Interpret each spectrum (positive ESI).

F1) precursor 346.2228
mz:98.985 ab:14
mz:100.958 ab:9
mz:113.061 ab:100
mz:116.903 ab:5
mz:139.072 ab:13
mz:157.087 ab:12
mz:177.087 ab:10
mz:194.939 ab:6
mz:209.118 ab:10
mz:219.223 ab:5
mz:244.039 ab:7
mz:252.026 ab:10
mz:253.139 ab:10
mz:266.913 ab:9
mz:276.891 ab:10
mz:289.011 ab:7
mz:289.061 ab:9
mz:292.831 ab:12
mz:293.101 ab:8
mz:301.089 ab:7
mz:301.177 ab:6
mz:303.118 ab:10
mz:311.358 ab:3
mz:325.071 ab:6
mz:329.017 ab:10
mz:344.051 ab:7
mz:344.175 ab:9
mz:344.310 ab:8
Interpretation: Best ion formula, uncertain: C17H32NO6+. Confidence 0.54. It comes off at 292 s.
Peak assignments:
m/z 113.061 C6H9O2+

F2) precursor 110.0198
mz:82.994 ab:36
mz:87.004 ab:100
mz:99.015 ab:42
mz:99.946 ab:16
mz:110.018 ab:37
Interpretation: Reads as magnesium adduct ion (MgC2H7O2Na+). This scan alone may not settle the call. Confidence 0.76. It comes off at 293 s.

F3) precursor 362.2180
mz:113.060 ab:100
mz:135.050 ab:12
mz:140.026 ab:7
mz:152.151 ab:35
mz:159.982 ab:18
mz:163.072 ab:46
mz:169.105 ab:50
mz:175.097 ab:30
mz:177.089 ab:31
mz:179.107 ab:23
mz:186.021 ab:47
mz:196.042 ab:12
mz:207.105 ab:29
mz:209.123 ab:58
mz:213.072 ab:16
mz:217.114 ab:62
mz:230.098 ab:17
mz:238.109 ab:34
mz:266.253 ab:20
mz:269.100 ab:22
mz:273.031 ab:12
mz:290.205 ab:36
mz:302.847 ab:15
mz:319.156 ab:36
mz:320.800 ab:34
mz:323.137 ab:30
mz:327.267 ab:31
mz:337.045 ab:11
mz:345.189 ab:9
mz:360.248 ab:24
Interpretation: Best ion formula, uncertain: C17H32NO7+. Some main peaks are unassigned, so the spectrum may be mixed. It comes off at 295 s.

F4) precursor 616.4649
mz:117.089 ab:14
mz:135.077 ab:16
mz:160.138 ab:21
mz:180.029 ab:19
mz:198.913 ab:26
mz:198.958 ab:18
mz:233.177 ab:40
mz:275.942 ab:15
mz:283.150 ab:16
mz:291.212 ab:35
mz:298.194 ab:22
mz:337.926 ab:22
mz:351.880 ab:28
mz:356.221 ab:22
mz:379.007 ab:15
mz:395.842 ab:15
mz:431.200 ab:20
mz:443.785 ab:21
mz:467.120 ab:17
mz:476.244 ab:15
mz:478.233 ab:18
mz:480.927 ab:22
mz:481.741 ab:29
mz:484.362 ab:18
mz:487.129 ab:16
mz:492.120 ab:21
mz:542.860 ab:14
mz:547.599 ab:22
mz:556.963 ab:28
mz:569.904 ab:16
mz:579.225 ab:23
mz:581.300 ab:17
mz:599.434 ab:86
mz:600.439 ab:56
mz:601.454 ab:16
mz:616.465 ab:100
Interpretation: Best ion formula, uncertain: C30H66NO11+. Another ion of the same compound would help confirm this. Some main peaks are unassigned, so the spectrum may be mixed. It comes off at 300 s.

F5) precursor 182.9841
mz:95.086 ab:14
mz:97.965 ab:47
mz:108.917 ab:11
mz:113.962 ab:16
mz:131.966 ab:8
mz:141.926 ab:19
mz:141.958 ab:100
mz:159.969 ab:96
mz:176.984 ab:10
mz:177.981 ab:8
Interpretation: Reads as inorganic or metal-containing ion. Confidence 0.80. It comes off at 301 s.

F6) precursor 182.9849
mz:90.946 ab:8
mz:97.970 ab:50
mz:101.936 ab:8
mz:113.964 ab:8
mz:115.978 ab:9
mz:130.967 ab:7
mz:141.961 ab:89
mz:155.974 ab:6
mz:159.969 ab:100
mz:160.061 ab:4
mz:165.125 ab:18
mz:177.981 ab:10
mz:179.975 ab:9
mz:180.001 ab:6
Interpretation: Reads as inorganic or metal-containing ion. Confidence 0.80. It comes off at 301 s.

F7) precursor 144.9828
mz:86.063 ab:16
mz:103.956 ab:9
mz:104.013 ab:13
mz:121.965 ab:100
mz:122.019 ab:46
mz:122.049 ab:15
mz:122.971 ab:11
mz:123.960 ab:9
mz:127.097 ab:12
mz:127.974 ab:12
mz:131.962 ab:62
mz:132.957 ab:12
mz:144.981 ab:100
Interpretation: Reads as iron adduct ion (FeC3H7NO2+). This scan alone may not settle the call. Confidence 0.94. It comes off at 302 s.

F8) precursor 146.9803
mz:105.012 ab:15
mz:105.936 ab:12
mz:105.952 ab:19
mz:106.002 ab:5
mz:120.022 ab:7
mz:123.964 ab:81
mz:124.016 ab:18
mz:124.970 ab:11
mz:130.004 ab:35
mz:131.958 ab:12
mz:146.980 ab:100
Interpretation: Reads as inorganic or metal-containing ion. Confidence 0.80. It comes off at 302 s.

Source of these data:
Species: Homo sapiens
Instrument: maXis
Clinical group: severe dental caries
Dentition stage: Mixed
Extract: methanol-water (4:1)
Method: C18 reverse phase, ESI positive, maXis
Material: saliva
Dataset: Children Saliva
Tags: Saliva Childhood Caries Health
MassIVE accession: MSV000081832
